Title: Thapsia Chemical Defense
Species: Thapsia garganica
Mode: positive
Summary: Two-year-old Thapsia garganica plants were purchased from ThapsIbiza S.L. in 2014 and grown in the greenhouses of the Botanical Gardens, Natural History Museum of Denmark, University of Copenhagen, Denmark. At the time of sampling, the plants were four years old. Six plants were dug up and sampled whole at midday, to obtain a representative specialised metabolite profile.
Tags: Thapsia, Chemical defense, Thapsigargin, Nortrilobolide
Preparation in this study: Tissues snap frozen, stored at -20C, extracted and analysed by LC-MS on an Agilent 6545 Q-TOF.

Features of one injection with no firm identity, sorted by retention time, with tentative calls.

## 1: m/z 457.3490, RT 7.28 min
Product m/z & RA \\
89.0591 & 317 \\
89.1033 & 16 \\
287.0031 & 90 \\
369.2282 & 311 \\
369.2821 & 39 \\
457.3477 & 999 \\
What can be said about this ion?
Tentative composition C24H50NaO6+. A better scan would help confirm this.

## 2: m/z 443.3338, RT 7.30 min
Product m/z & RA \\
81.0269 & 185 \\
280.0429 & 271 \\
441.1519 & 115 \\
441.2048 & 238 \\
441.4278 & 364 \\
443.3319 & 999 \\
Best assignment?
Tentative composition C23H48NaO6+. A better scan would help confirm this.

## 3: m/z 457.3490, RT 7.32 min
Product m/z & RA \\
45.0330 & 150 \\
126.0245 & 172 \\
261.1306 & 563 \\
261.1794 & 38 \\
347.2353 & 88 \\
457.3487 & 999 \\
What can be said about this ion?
C24H50NaO6+; most likely C24H50O6 as [M+Na]+. No structure assigned. A better scan would help confirm this. Estimated probability 0.75.
Chance of each structure for C24H50O6 [M+Na]+: CCCCCCCCCCCCCCOCCOCCOCCOCCOCCO (0.34) | not listed (0.66)
Assigned peaks: 457.3487 precursor | 261.1306 C10H22NaO6+ | 45.0330 C2H5O+

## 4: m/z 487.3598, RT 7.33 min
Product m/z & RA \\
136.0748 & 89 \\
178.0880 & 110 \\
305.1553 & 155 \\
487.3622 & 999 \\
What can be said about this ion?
Tentative composition C25H52NaO7+. A better scan would help confirm this.

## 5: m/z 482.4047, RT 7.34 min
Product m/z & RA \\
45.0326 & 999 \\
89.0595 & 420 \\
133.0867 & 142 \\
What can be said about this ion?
Tentative composition C25H56NO7+. Estimated probability 0.64.
Chance of each structure for C25H52O7 [M+NH4]+: CCCCCCCCCCCCCOCCOCCOCCOCCOCCOCCO (0.48) | not listed (0.52)
Assigned peaks: 45.0326 C2H5O+

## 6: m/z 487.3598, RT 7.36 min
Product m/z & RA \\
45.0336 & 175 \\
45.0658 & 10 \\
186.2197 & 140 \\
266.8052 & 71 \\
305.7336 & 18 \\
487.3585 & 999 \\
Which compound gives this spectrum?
Tentative composition C25H52NaO7+. A better scan would help confirm this.

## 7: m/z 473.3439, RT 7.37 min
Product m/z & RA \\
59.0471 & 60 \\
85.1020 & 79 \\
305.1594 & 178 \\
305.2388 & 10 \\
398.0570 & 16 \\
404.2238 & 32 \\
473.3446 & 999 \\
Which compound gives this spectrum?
Tentative composition C24H50NaO7+. A better scan would help confirm this.

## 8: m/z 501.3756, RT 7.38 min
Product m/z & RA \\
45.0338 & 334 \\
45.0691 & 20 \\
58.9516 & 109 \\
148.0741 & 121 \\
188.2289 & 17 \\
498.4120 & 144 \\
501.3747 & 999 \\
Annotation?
Tentative composition C26H54NaO7+. A better scan would help confirm this.

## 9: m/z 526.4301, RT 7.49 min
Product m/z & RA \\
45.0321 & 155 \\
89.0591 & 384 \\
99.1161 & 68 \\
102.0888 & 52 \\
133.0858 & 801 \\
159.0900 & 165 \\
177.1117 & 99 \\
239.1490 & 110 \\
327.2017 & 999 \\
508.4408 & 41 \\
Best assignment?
C27H60NO8+; most likely C27H56O8 as [M+NH4]+. No structure assigned. Class: Organooxygen compounds. Estimated probability 0.84.
Chance of each structure for C27H56O8 [M+NH4]+: CCCCCCCCCCCCCOCCOCCOCCOCCOCCOCCOCCO (0.26) | CCCCCCCCCCCC(C)OCCOCCOCCOCCOCCOCCOCCO (in silico) (0.06) | not listed (0.68)
Assigned peaks: 327.2017 C14H31O8+ | 239.1490 C10H23O6+ | 99.1161 C7H15+

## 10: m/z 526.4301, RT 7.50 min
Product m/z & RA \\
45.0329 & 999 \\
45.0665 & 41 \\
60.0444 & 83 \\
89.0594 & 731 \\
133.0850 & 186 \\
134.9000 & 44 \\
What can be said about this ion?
Tentative composition C27H60NO8+. A better scan would help confirm this. Estimated probability 0.86.
Chance of each structure for C27H56O8 [M+NH4]+: CCCCCCCCCCCCCOCCOCCOCCOCCOCCOCCOCCO (0.11) | CCCCCCCCCCCC(C)OCCOCCOCCOCCOCCOCCOCCO (in silico) (0.03) | CC(C)CCCCCCCCCCOCCOCCOCCOCCOCCOCCOCCO (0.03) | not listed (0.83)
Assigned peaks: 45.0329 C2H5O+

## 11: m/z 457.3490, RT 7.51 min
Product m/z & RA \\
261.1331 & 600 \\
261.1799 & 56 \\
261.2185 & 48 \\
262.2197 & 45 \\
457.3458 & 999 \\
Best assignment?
Ion formula C24H50NaO6+; adduct and structure open. A better scan would help confirm this.

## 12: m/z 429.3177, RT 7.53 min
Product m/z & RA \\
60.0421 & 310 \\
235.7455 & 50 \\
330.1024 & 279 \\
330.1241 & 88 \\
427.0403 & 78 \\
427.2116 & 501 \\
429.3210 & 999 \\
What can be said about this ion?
Tentative composition C22H46NaO6+. A better scan would help confirm this. Much of the strong signal is not assigned to this ion.

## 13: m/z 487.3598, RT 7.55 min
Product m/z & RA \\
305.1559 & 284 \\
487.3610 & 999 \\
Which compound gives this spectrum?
C25H52NaO7+; most likely C25H52O7 as [M+Na]+. No structure assigned. Class: Organooxygen compounds. Estimated probability 0.72.
Chance of each structure for C25H52O7 [M+Na]+: CCCCCCCCCCCCCOCCOCCOCCOCCOCCOCCO (0.17) | CC(C)CCCCCCCCCCOCCOCCOCCOCCOCCOCCO (0.03) | not listed (0.80)
Assigned peaks: 487.3610 precursor | 305.1559 C12H26NaO7+

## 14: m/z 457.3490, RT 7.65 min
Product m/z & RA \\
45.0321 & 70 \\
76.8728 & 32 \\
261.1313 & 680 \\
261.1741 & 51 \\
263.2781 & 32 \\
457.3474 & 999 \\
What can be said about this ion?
Tentative composition C24H50NaO6+. Estimated probability 0.51.
Chance of each structure for C24H50O6 [M+Na]+: CCCCCCCCCCCCCCOCCOCCOCCOCCOCCO (0.34) | not listed (0.66)
Assigned peaks: 457.3474 precursor | 261.1313 C10H22NaO6+

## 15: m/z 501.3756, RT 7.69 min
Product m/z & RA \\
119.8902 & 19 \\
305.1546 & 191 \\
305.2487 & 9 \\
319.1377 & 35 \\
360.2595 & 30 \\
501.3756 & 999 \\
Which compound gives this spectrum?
[M+Na]+ of C26H54O7; a weak lead is 3,6,9,12,15,18-Hexaoxadotriacontan-1-ol, CCCCCCCCCCCCCCOCCOCCOCCOCCOCCOCCO or something close to it. Class: Organooxygen compounds. Estimated probability 0.69.
Chance of each structure for C26H54O7 [M+Na]+: 3,6,9,12,15,18-Hexaoxadotriacontan-1-ol, CCCCCCCCCCCCCCOCCOCCOCCOCCOCCOCCO (0.69) | not listed (0.31)
Assigned peaks: 501.3756 precursor | 305.1546 C12H26NaO7+

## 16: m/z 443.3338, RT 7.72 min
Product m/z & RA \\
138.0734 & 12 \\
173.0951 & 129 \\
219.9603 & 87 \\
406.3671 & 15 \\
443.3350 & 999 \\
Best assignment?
Tentative composition C23H48NaO6+. A better scan would help confirm this.

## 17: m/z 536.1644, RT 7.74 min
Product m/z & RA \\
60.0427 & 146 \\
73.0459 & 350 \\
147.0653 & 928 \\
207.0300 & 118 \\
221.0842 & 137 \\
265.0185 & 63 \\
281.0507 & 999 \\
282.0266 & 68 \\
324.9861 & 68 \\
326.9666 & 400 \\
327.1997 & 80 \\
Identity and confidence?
Reads as siloxane background ion. Estimated probability 0.95.

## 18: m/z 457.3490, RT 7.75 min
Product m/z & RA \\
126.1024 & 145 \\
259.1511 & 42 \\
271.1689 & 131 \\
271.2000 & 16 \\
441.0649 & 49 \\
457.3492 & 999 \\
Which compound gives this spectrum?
Tentative composition C24H50NaO6+. A better scan would help confirm this.

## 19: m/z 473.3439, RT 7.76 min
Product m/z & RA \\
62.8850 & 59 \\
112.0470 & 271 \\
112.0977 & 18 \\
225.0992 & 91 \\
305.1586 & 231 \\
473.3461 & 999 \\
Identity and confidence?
Tentative composition C24H50NaO7+. A better scan would help confirm this.

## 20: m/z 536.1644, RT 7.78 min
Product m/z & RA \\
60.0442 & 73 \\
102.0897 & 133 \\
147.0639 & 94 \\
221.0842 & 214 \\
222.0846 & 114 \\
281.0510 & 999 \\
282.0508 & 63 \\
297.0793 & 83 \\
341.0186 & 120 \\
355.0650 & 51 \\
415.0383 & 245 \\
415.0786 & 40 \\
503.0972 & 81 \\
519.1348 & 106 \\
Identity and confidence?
Reads as siloxane background ion. Estimated probability 0.95.

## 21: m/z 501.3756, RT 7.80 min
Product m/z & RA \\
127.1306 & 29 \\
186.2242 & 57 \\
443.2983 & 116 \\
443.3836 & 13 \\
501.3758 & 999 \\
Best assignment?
[M+Na]+ of C26H54O7; a weak lead is 3,6,9,12,15,18-Hexaoxadotriacontan-1-ol, CCCCCCCCCCCCCCOCCOCCOCCOCCOCCOCCO or something close to it. A better scan would help confirm this. Estimated probability 0.64.
Chance of each structure for C26H54O7 [M+Na]+: 3,6,9,12,15,18-Hexaoxadotriacontan-1-ol, CCCCCCCCCCCCCCOCCOCCOCCOCCOCCOCCO (0.64) | not listed (0.36)
Assigned peaks: 501.3758 precursor | 443.2983 C22H44NaO7+

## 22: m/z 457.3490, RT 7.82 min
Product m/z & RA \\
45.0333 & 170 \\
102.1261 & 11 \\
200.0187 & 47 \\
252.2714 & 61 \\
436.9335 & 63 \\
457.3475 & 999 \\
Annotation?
Tentative composition C24H50NaO6+. A better scan would help confirm this.

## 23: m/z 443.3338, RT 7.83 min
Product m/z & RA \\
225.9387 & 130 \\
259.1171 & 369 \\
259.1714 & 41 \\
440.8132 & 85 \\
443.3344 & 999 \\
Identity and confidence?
Tentative composition C23H48NaO6+. A better scan would help confirm this.

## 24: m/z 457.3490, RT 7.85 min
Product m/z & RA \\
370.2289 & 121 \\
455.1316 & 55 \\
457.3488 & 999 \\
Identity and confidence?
Tentative composition C24H50NaO6+. A better scan would help confirm this.

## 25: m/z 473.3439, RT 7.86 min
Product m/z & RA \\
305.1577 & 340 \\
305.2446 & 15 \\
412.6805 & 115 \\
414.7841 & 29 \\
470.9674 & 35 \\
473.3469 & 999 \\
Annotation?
Likely Hexaethylene glycol monododecyl ether, CCCCCCCCCCCCOCCOCCOCCOCCOCCOCCO or a close isomer (C24H50O7, [M+Na]+). Class: Organooxygen compounds. Estimated probability 0.70.
Chance of each structure for C24H50O7 [M+Na]+: Hexaethylene glycol monododecyl ether, CCCCCCCCCCCCOCCOCCOCCOCCOCCOCCO (0.70) | not listed (0.30)
Assigned peaks: 473.3469 precursor | 305.1577 C12H26NaO7+

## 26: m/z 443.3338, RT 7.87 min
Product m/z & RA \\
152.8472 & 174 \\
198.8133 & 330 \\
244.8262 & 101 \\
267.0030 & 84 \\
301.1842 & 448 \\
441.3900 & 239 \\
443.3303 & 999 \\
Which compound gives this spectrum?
Tentative composition C23H48NaO6+. A better scan would help confirm this.

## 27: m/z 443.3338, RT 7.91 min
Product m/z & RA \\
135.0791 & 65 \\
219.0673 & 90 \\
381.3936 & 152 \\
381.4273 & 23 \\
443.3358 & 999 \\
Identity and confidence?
Tentative composition C23H48NaO6+. A better scan would help confirm this.

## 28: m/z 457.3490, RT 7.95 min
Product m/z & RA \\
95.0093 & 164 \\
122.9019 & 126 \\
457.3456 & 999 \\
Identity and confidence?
Tentative composition C24H50NaO6+. A better scan would help confirm this. Estimated probability 0.70.
Chance of each structure for C24H50O6 [M+Na]+: CCCCCCCCCCCCCCOCCOCCOCCOCCOCCO (0.26) | not listed (0.74)

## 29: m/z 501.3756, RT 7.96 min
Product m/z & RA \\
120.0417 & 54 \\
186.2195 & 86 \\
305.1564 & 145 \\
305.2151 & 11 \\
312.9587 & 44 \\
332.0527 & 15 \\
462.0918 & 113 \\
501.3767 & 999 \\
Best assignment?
[M+Na]+ of C26H54O7; a weak lead is 3,6,9,12,15,18-Hexaoxadotriacontan-1-ol, CCCCCCCCCCCCCCOCCOCCOCCOCCOCCOCCO or something close to it.
